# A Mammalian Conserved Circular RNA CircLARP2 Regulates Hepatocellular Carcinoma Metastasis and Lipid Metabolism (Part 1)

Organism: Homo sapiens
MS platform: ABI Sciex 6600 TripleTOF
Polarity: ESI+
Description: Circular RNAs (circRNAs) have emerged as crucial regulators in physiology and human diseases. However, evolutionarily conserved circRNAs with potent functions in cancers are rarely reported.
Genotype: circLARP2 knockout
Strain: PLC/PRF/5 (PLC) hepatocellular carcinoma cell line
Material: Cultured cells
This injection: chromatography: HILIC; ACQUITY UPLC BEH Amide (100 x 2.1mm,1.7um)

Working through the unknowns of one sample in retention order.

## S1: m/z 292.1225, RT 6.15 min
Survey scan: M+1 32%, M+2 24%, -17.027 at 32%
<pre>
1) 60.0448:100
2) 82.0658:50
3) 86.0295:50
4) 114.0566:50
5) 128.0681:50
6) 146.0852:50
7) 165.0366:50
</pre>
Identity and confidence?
Ion formula probably C11H19N2O7+. The selected precursor is its M+1 isotope peak.

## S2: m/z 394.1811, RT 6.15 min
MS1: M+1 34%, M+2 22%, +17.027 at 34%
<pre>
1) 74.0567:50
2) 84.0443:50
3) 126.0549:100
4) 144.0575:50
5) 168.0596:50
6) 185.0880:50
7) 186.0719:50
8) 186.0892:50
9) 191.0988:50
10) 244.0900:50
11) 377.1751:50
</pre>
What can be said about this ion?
Ion formula probably C15H28N3O9+.
Peaks: 84.0443 C4H6NO+; 126.0549 C6H8NO2+; 168.0596 C3H10N3O5+; 186.0719 C3H12N3O6+
Structure candidates for C15H27N3O9 [M+H]+, most likely first: COC(=O)CNC(=O)C(N)C(C)OC1OC(CO)C(O)C(O)C1NC(C)=O (in silico), p=6%; CCOCC(=O)NCNC(=O)COC1OC(CO)C(O)C(O)C1NC(C)=O, p=5%; CC(=O)NC1C(OC(C)C(NC(=O)C(C)N)C(=O)O)OC(CO)C(O)C1O (in silico), p=5%; COC(=O)C(NC(=O)CN)C(C)OC1OC(CO)C(O)C(O)C1NC(C)=O (in silico), p=3%; CC(=O)NC1C(OC(C)C(N)C(=O)NC(C)C(=O)O)OC(CO)C(O)C1O (in silico), p=3%; none of these, p=78%

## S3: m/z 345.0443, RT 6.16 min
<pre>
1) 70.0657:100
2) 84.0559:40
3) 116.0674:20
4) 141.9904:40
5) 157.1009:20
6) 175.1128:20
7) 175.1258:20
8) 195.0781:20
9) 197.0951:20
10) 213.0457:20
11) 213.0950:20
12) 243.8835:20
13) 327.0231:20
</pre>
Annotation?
Small ions: 70.0657 C4H8N+. Commonly read as 70.0657 (proline immonium), though other structures fit. The spectrum may be mixed.

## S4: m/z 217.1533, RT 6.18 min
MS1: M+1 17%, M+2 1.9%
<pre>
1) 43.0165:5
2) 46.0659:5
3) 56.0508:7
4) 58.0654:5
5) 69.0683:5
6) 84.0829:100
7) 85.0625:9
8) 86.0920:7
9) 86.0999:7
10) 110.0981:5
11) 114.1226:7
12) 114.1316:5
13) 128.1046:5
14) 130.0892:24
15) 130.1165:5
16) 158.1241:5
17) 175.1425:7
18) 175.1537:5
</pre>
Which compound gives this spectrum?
Ion formula probably C10H21N2O3+. The call may need more than this one scan. Much of the strong signal is not assigned to this ion.

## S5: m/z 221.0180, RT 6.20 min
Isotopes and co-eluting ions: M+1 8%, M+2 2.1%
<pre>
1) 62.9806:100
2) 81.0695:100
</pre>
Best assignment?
Ion formula C5H11NaO6P+; adduct and structure open. May be an in-source fragment. Much of the strong signal is not assigned to this ion.

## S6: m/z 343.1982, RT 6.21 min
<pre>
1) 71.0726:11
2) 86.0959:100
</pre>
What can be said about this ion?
Ion formula probably C15H27N4O5+. The call may need more than this one scan.
Peaks: 86.0959 C5H12N+

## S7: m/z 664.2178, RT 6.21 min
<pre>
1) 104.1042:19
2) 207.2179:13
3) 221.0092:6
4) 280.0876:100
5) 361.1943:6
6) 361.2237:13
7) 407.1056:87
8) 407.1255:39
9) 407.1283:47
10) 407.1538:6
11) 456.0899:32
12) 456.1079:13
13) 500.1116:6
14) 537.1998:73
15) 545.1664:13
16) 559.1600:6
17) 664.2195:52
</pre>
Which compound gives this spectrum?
Tentative formulas, best first: C38H34NO10+ 0.20.

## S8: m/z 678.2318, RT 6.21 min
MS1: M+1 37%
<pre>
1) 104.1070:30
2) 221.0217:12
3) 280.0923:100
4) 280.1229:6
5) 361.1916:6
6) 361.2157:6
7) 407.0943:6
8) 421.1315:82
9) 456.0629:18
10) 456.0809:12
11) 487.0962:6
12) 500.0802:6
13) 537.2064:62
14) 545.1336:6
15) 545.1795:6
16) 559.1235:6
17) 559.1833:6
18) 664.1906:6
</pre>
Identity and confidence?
Tentative formulas, best first: C25H45NO18P+ 0.09. Small ions: 104.1070 C5H14NO+. Commonly read as 104.1070 (choline), though other structures fit.

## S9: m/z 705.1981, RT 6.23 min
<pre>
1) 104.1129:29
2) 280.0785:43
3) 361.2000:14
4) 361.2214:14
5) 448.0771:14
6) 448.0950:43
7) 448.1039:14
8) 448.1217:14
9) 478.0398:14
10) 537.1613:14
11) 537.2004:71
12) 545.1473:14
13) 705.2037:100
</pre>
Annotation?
Tentative formulas, best first: C31H38NaO17+ 0.17.

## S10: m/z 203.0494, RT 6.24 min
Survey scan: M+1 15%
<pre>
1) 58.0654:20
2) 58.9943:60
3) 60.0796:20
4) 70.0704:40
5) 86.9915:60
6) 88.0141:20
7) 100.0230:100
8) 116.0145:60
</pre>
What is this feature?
Ion formula C7H11N2O3S+; adduct and structure open. A better scan would help confirm this.

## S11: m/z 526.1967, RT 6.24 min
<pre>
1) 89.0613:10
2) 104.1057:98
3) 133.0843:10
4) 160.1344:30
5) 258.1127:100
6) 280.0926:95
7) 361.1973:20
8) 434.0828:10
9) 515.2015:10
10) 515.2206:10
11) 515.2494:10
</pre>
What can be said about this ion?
Small ions: 160.1344 C8H18NO2+, 104.1057 C5H14NO+. Commonly read as 104.1057 (choline), though other structures fit.

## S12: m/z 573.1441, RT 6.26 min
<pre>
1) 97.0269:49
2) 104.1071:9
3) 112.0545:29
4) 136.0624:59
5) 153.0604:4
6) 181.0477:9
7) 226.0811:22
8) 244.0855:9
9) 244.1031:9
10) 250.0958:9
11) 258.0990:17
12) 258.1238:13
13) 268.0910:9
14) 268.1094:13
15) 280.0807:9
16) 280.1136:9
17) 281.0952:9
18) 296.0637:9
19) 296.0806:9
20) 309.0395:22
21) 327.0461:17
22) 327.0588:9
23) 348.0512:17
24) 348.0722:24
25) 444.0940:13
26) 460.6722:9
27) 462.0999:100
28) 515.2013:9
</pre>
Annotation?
Ion formula probably C19H26N8O11P+.
Peaks: 104.1071 C5H14NO+

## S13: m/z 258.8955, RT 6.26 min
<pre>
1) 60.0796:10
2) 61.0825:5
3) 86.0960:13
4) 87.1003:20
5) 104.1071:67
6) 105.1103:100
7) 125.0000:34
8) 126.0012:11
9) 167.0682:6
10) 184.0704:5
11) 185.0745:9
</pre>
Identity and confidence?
Unknown. The spectrum may be mixed.

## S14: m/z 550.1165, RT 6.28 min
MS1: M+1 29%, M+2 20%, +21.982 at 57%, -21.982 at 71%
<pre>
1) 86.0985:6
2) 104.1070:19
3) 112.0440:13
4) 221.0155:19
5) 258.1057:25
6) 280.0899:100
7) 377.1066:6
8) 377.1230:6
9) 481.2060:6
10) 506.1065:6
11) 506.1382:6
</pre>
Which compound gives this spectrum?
Tentative formulas, best first: C17H29NO17P+ 0.28; C28H26NO7P2+ 0.22. Small ions: 104.1070 C5H14NO+. Commonly read as 104.1070 (choline), though other structures fit.

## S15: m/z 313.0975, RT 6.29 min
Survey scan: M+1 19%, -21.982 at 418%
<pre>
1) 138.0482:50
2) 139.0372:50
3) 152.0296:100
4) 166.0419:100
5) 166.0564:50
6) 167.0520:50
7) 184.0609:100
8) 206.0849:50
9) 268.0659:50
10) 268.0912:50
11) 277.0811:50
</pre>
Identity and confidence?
Ion formula C11H18N2NaO7+; adduct and structure open. Another ion of the same compound would help confirm this.

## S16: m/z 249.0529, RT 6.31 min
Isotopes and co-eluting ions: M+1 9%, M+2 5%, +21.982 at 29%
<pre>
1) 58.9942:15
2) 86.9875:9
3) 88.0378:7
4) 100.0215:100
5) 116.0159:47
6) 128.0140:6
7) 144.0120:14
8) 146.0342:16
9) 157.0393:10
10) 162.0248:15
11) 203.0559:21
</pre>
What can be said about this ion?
Tentative formulas, best first: C8H13N2O5S+ 0.40. Small ions: 88.0378 C3H6NO2+.

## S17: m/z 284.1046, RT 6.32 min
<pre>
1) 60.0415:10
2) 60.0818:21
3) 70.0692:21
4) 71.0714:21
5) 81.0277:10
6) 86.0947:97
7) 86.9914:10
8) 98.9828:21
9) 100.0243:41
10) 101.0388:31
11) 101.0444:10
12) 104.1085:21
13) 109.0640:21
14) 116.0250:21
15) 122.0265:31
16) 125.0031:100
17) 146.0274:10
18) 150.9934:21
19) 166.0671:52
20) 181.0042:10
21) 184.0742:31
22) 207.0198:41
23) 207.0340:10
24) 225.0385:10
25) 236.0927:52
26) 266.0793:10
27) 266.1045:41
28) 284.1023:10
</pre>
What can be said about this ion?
Small ions: 101.0388 C8H5+, 60.0818 C3H10N+.

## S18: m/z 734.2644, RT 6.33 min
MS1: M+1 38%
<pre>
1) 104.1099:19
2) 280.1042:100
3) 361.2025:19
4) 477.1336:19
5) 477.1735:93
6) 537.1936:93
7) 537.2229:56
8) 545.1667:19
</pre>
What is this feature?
Tentative formulas, best first: C35H44NO16+ 0.28.

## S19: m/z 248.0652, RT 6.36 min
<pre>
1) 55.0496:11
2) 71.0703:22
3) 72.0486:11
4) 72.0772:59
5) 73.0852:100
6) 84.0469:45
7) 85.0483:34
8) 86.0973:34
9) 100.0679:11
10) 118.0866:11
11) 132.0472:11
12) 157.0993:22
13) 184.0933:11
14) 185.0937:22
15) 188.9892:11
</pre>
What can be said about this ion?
Ion formula probably C7H16NNaO5P+. Another ion of the same compound would help confirm this. Much of the strong signal is not assigned to this ion.
